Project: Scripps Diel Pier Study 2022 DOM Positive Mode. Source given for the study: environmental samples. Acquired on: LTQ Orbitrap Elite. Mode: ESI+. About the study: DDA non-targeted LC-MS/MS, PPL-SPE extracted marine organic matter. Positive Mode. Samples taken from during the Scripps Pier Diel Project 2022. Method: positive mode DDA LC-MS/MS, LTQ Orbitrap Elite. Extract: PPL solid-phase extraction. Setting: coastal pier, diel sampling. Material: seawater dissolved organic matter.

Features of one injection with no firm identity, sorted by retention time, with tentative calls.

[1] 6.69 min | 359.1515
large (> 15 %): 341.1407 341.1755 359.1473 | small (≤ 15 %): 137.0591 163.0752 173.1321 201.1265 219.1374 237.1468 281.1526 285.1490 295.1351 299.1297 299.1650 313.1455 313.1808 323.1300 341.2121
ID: Precursor loses H2O to 341.1407, CH2O2 to 313.1455, C2H4O2 to 299.1297, CH2O2 + H2O to 295.1351. Low-mass fragments fit 173.1321 C13H17+, 137.0591 C8H9O2+. Formula: undetermined. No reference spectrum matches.

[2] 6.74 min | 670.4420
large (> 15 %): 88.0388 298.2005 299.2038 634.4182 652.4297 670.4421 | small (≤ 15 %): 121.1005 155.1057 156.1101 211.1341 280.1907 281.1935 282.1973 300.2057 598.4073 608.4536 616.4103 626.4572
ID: Tentative composition C36H62NO10+. The selected precursor is its M+2 isotope peak.

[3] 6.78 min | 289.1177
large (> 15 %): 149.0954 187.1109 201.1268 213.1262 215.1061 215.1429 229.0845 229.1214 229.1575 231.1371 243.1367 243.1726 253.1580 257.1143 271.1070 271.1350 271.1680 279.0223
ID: Tentative composition C15H17N2O4+. This spectrum alone may not be enough to confirm it.

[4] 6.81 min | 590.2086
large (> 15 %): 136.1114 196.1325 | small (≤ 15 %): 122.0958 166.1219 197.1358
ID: Low-mass fragments fit 166.1219 C10H16NO+, 136.1114 C9H14N+. Formula: undetermined. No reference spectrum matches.

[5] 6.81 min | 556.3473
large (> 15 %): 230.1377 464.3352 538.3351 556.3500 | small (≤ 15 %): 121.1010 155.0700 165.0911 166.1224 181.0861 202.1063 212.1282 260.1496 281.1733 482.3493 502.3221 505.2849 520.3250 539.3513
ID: Precursor loses H2O to 538.3351, 2 H2O to 520.3250. Low-mass fragments fit 155.0700 C8H11O3+, 121.1010 C9H13+. Formula: undetermined. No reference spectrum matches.

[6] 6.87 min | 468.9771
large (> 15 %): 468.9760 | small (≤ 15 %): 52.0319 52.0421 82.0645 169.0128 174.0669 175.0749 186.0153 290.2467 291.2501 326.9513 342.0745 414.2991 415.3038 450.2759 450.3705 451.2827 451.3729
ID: Low-mass fragments fit 82.0645 C5H8N+. Formula: undetermined. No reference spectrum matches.

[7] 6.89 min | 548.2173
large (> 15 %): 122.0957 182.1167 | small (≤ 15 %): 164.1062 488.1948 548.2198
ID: Ranked ion formulas (unconfirmed): C20H38NO16+ 0.78; C33H30N3O5+ 0.19. If C20H38NO16+: main product ions: 488.1948 C18H34NO14+, 182.1167 C10H16NO2+, 164.1062 C10H14NO+. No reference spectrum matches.

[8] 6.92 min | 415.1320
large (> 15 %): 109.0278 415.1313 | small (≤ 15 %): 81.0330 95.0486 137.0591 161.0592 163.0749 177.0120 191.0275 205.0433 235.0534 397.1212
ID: Low-mass fragments fit 137.0591 C8H9O2+, 109.0278 C6H5O2+, 95.0486 C6H7O+, 81.0330 C5H5O+. Formula: undetermined. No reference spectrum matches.

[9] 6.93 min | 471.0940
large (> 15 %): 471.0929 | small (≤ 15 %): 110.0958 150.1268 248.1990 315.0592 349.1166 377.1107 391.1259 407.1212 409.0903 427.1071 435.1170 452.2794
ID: Precursor loses HCl to 435.1170. Low-mass fragments fit 150.1268 C10H16N+, 110.0958 C7H12N+. Formula: undetermined. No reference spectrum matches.

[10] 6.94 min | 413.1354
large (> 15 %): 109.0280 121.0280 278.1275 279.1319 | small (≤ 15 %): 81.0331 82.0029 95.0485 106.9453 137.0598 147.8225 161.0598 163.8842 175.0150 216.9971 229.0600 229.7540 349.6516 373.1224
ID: Low-mass fragments fit 109.0280 C6H5O2+, 95.0485 C6H7O+, 81.0331 C5H5O+. Formula: undetermined. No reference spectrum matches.

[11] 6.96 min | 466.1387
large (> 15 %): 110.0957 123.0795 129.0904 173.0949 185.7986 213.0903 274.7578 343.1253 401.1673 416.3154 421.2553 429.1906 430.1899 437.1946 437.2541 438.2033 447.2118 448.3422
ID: Low-mass fragments fit 173.0949 C12H13O+, 129.0904 C7H13O2+, 123.0795 C8H11O+, 110.0957 C7H12N+. Formula: undetermined. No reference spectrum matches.

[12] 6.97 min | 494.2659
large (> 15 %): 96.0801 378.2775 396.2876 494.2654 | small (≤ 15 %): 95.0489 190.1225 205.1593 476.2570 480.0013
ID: Precursor loses H3PO4 to 396.2876. Low-mass fragments fit 96.0801 C6H10N+, 95.0489 C6H7O+. Formula: undetermined. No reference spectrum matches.

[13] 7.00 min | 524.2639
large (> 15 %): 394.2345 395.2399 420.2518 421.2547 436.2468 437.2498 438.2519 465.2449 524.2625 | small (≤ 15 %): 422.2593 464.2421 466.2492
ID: Tentative composition C30H38NO7+. This scan alone may not settle the call.

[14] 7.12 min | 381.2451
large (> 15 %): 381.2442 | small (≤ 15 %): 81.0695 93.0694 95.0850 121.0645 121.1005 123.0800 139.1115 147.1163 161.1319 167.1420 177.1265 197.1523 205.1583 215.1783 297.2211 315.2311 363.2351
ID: Ranked ion formulas (unconfirmed): C22H37O3S+ 0.57. If C22H37O3S+: fragment formulas: 315.2311 C21H31O2+, 215.1783 C16H23+, 205.1583 C14H21O+, 197.1523 C12H21O2+, 177.1265 C12H17O+, 167.1420 C11H19O+, 161.1319 C12H17+, 147.1163 C11H15+, 139.1115 C9H15O+, 123.0800 C8H11O+, 121.1005 C9H13+, 121.0645 C8H9O+, 95.0850 C7H11+, 93.0694 C7H9+, 81.0695 C6H9+. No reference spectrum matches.

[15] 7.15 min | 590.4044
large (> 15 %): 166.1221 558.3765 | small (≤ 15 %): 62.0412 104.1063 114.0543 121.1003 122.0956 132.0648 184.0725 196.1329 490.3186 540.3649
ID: The ion is C34H56NO7+. This scan alone may not settle the call.
Peaks: m/z 104.1063 C5H14NO+; m/z 114.0543 C5H8NO2+; m/z 121.1003 C9H13+; m/z 122.0956 C8H12N+; m/z 132.0648 C5H10NO3+; m/z 166.1221 C10H16NO+; m/z 196.1329 C11H18NO2+; m/z 540.3649 C33H50NO5+; m/z 558.3765 C33H52NO6+
